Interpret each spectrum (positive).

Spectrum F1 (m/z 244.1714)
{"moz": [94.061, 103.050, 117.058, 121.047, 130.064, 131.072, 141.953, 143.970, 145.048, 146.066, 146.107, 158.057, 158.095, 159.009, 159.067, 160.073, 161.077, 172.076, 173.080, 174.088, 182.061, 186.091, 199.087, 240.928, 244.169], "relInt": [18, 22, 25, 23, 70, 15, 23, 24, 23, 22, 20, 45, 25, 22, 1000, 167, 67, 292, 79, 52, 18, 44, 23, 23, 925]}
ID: Ion C16H22NO+, likely [M+H]+ of C16H21NO; structure open. A better scan would help confirm this. Retention 1576 s.
Candidates for C16H21NO [M+H]+, with the chance of each: HHQ, CCCCCCCc1cc(=O)c2ccccc2[nH]1: 0.13 | 2-(5-methylhexyl)-1H-quinolin-4-one, CC(C)CCCCc1cc(=O)c2ccccc2[nH]1: 0.05 | something else: 0.82
Assigned peaks: 172.076 C11H10NO+ loss of C5H12 | 186.091 C12H12NO+ loss of C4H10 | 244.169 C16H22NO+ (precursor)

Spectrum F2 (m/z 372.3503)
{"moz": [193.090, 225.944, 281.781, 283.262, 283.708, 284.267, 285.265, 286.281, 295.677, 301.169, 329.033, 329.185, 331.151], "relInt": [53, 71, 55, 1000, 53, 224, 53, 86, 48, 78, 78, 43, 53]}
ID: Tentatively 2-hexadecanoyloxyethyl-(2-hydroxyethyl)-dimethylazanium, CCCCCCCCCCCCCCCC(=O)OCC[N+](C)(C)CCO or a related isomer (C22H46NO3, [M]+). Likely class: Organonitrogen compounds. Retention 1654 s.
Candidates for C22H46NO3 [M]+, with the chance of each: 2-hexadecanoyloxyethyl-(2-hydroxyethyl)-dimethylazanium, CCCCCCCCCCCCCCCC(=O)OCC[N+](C)(C)CCO: 0.59 | something else: 0.41
Assigned peaks: 283.262 C18H35O2+ loss of C4H11NO

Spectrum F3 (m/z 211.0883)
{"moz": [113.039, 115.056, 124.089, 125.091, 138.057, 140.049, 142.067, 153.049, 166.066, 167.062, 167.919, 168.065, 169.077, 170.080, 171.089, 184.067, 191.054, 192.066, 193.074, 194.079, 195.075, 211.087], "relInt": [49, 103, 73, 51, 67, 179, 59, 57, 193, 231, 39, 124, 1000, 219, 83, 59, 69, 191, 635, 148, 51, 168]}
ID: Tentatively 1-acetyl beta carboline, CC(=O)c1nccc2c1[nH]c1ccccc12 (C13H10N2O, [M+H]+). A better scan would help confirm this. Retention 1667 s.
Candidates for C13H10N2O [M+H]+, with the chance of each: 1-acetyl beta carboline, CC(=O)c1nccc2c1[nH]c1ccccc12: 0.53 | 1-(9H-pyrido[3,4-b]indol-3-yl)ethanone, CC(=O)c1cc2c(cn1)[nH]c1ccccc12: 0.04 | something else: 0.43
Assigned peaks: 113.039 C9H5+ loss of C4H6N2O | 115.056 C9H7+ loss of C4H4N2O | 140.049 C10H6N+ loss of C3H5NO | 166.066 C12H8N+ loss of CH3NO | 167.062 C11H7N2+ loss of C2H4O | 169.077 C11H9N2+ loss of C2H2O | 211.087 C13H11N2O+ (precursor)

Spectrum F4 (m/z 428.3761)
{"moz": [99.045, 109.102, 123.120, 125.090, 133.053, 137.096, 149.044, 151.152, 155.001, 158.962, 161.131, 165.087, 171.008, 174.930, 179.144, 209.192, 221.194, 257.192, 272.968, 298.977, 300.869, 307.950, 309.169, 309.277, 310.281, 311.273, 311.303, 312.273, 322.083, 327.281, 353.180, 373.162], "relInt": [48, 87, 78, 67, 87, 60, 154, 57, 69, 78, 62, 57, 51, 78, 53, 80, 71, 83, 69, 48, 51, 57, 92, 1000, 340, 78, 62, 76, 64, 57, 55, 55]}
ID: Tentative composition C25H50NO4+. Retention 1657 s.
Assigned peaks: 99.045 C5H7O2+ | 109.102 C8H13+ | 137.096 C9H13O+ | 161.131 C12H17+ | 179.144 C12H19O+ | 209.192 C14H25O+ | 309.277 C20H37O2+ | 311.273 C23H35+

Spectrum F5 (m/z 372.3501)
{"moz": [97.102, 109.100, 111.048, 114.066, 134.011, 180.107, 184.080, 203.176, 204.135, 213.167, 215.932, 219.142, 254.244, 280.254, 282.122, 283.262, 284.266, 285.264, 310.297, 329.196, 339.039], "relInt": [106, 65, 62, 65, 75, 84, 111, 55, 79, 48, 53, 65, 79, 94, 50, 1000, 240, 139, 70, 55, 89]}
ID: Tentative composition C22H46NO3+. Retention 1658 s.
Candidates for C22H42O3 [M+NH4]+, with the chance of each: 3-hydroxybutyl (Z)-octadec-9-enoate, CCCCCCCCC=CCCCCCCCC(=O)OCCC(C)O: 0.13 | 4-hydroxybutyl (Z)-octadec-9-enoate, CCCCCCCCC=CCCCCCCCC(=O)OCCCCO: 0.06 | something else: 0.81
Assigned peaks: 97.102 C7H13+ | 109.100 C8H13+ | 283.262 C18H35O2+ loss of C4H11NO

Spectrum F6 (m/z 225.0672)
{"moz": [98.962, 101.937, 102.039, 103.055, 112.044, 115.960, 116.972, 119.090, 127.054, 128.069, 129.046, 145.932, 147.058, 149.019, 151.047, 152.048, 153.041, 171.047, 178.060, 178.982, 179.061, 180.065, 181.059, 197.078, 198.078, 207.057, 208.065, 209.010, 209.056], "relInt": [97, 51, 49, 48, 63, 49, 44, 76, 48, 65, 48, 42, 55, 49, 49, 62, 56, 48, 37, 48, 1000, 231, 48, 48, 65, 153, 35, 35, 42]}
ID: Tentatively phenazine-1-carboxylic acid, O=C(O)c1cccc2nc3ccccc3nc12 (C13H8N2O2, [M+H]+). Likely class: Diazanaphthalenes. Retention 1560 s.
Candidates for C13H8N2O2 [M+H]+, with the chance of each: phenazine-1-carboxylic acid, O=C(O)c1cccc2nc3ccccc3nc12: 0.56 | phenazine-2-carboxylic acid, O=C(O)c1ccc2nc3ccccc3nc2c1: 0.04 | something else: 0.40
Assigned peaks: 127.054 C10H7+ loss of C3H2N2O2 | 129.046 C8H5N2+ loss of C5H4O2 | 179.061 C12H7N2+ loss of CH2O2 | 207.057 C13H7N2O+ loss of H2O

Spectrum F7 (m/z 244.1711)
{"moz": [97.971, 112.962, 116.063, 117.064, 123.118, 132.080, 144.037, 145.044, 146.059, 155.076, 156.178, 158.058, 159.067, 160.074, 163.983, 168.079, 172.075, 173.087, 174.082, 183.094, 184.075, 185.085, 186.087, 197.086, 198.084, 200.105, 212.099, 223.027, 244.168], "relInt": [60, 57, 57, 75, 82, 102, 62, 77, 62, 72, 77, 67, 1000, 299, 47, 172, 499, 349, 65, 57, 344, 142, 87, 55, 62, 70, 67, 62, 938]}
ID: Unassigned. Retention 1572 s.

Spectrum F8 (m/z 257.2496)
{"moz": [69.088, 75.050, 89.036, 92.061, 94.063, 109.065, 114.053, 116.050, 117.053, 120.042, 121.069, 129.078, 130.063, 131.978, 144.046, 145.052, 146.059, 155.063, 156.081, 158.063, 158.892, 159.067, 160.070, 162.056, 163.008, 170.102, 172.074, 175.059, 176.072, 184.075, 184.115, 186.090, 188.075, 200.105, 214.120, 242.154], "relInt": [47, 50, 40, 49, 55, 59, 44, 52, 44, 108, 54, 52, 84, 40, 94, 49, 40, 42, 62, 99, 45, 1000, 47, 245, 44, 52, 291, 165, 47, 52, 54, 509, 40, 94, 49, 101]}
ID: No annotation. Retention 1579 s.

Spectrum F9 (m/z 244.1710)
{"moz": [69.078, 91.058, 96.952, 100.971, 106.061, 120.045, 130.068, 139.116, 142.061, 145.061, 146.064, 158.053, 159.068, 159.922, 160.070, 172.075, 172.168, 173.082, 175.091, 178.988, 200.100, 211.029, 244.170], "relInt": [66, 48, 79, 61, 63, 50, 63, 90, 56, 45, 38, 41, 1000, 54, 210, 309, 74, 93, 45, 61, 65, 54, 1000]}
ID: Ion C16H22NO+, likely [M+H]+ of C16H21NO; structure open. A better scan would help confirm this. Retention 1580 s.
Candidates for C16H21NO [M+H]+, with the chance of each: HHQ, CCCCCCCc1cc(=O)c2ccccc2[nH]1: 0.13 | 2-(5-methylhexyl)-1H-quinolin-4-one, CC(C)CCCCc1cc(=O)c2ccccc2[nH]1: 0.05 | something else: 0.82
Assigned peaks: 120.045 C7H6NO+ | 172.075 C11H10NO+ loss of C5H12 | 244.170 C16H22NO+ (precursor)

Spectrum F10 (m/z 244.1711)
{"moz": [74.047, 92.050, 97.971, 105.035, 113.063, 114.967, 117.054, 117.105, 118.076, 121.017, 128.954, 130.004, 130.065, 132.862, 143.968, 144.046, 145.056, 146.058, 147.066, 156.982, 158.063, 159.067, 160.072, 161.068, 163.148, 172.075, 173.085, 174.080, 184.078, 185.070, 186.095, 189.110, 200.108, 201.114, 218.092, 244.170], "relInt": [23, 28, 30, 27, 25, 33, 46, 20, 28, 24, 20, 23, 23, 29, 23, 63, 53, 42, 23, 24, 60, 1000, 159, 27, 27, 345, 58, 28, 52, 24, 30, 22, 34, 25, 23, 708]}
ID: Ion C16H22NO+, likely [M+H]+ of C16H21NO; structure open. A better scan would help confirm this. Retention 1574 s.
Candidates for C16H21NO [M+H]+, with the chance of each: HHQ, CCCCCCCc1cc(=O)c2ccccc2[nH]1: 0.13 | 2-(5-methylhexyl)-1H-quinolin-4-one, CC(C)CCCCc1cc(=O)c2ccccc2[nH]1: 0.05 | something else: 0.82
Assigned peaks: 172.075 C11H10NO+ loss of C5H12 | 244.170 C16H22NO+ (precursor)

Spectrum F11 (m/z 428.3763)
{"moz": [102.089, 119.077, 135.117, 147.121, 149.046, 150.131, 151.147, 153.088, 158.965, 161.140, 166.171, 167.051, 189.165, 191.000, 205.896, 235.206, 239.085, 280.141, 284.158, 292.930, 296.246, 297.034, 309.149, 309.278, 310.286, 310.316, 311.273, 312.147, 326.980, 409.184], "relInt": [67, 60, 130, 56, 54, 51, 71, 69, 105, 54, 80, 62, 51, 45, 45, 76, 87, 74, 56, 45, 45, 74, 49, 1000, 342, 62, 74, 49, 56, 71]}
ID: Tentative composition C25H50NO4+. Retention 1668 s.
Candidates, with the chance of each: CCCCCCCCC=CCCCCCCCC(=O)OCC[N+](C)(CCO)CCO as [M]+: 0.14 | CCCCCCCCC=CCCCCCCCC(=O)OCC[N+](C)(C)CC(O)CO as [M]+: 0.09 | CCCCCCCCCCCCCC1(C(=O)O)CCCCC1(CC(C)C)C(=O)O as [M+NH4]+: 0.03 | CCCCC1(C(=O)O)CCCCC1(CCCCCCCCCCC(C)C)C(=O)O as [M+NH4]+: 0.03 | something else: 0.71
Assigned peaks: 135.117 C10H15+ | 151.147 C11H19+ | 189.165 C14H21+ | 235.206 C16H27O+ | 309.278 C20H37O2+ | 311.273 C23H35+

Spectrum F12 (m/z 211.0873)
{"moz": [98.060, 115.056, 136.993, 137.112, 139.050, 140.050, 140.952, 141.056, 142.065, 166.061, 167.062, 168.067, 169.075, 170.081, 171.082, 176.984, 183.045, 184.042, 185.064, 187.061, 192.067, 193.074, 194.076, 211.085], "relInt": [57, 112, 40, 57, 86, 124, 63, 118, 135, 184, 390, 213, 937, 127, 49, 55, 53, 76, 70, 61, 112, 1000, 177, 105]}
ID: The ion is C13H11N2O+. A better scan would help confirm this. Retention 1665 s.

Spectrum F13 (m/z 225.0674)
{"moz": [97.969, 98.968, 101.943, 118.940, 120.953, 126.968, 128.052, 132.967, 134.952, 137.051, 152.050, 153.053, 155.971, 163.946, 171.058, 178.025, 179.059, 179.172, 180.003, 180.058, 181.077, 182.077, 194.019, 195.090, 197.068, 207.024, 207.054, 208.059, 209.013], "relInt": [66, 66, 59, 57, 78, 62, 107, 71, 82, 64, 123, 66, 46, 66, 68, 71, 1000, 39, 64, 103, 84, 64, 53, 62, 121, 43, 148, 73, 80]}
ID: Tentatively phenazine-1-carboxylic acid, O=C(O)c1cccc2nc3ccccc3nc12 (C13H8N2O2, [M+H]+). Retention 1562 s.
Candidates for C13H8N2O2 [M+H]+, with the chance of each: phenazine-1-carboxylic acid, O=C(O)c1cccc2nc3ccccc3nc12: 0.56 | something else: 0.44
Assigned peaks: 152.050 C11H6N+ loss of C2H3NO2 | 179.059 C12H7N2+ loss of CH2O2 | 181.077 C12H9N2+ loss of CO2 | 207.054 C13H7N2O+ loss of H2O

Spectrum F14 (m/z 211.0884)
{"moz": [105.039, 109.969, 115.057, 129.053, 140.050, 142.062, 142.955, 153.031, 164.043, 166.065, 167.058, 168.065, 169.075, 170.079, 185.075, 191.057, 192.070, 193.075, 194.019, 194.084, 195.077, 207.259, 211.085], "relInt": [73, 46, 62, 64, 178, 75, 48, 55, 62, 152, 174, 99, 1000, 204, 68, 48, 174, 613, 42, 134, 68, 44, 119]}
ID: Tentatively 1-acetyl beta carboline, CC(=O)c1nccc2c1[nH]c1ccccc12 (C13H10N2O, [M+H]+). A better scan would help confirm this. Retention 1664 s.
Candidates for C13H10N2O [M+H]+, with the chance of each: 1-acetyl beta carboline, CC(=O)c1nccc2c1[nH]c1ccccc12: 0.53 | 1-(9H-pyrido[3,4-b]indol-3-yl)ethanone, CC(=O)c1cc2c(cn1)[nH]c1ccccc12: 0.04 | something else: 0.43
Assigned peaks: 140.050 C10H6N+ loss of C3H5NO | 166.065 C12H8N+ loss of CH3NO | 169.075 C11H9N2+ loss of C2H2O | 193.075 C13H9N2+ loss of H2O | 211.085 C13H11N2O+ (precursor)

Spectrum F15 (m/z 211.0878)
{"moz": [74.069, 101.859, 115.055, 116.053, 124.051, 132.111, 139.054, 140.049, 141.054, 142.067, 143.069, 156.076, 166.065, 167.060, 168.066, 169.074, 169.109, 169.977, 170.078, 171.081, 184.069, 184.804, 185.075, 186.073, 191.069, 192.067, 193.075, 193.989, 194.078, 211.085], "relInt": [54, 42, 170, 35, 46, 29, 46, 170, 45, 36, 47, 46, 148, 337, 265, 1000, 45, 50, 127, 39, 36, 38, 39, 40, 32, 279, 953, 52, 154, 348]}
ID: The ion is C13H11N2O+. A better scan would help confirm this. Retention 1672 s.
Assigned peaks: 115.055 C9H7+ loss of C4H4N2O | 139.054 C11H7+ loss of C2H4N2O | 140.049 C10H6N+ loss of C3H5NO | 166.065 C12H8N+ loss of CH3NO | 167.060 C11H7N2+ loss of C2H4O | 193.075 C13H9N2+ loss of H2O | 211.085 C13H11N2O+ (precursor)

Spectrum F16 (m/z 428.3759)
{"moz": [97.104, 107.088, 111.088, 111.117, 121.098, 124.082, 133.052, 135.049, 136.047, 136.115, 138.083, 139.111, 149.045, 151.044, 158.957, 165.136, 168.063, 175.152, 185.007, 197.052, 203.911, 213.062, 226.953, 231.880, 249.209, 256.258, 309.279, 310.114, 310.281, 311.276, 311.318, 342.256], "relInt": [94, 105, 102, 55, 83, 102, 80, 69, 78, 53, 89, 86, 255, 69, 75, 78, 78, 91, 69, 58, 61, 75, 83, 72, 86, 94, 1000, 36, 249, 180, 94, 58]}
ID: Tentative composition C25H50NO4+. Retention 1655 s.
Candidates, with the chance of each: CCCCCCCCC=CCCCCCCCC(=O)OCC[N+](C)(CCO)CCO as [M]+: 0.22 | CCCCCCCCC=CCCCCCCCC(=O)OCC[N+](C)(C)CC(O)CO as [M]+: 0.07 | 5-[(Z)-hexadec-9-enoyl]oxynonanoic acid, CCCCCCC=CCCCCCCCC(=O)OC(CCCC)CCCC(=O)O as [M+NH4]+: 0.05 | 9-hexadec-11-enoyloxynonanoic acid, CCCCC=CCCCCCCCCCC(=O)OCCCCCCCCC(=O)O as [M+NH4]+: 0.04 | something else: 0.62
Assigned peaks: 111.117 C8H15+ | 139.111 C9H15O+ | 249.209 C13H29O4+ | 309.279 C20H37O2+ | 311.276 C23H35+

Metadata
Organism or sample type: Pseudomonas aeruginosa
Mass spectrometer: maXis
Preparation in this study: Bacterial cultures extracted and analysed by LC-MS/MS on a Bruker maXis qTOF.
Study design: Pseudomonas aeruginosa PAO1 and a phzF2 transposon mutant were profiled by LC-MS/MS to see how the insertion changes specialized metabolite production. Mutant cultures were also supplemented with individual compounds (e.g. phenazines, quorum sensing signals) to test rescue, and the design relates to interkingdom interactions.
Genotype: phzF2 transposon insertion mutant
Strain: PAO1 phzF2 transposon mutant
Study: Paeruginosa PAO1 - PhzF2 metabolomics
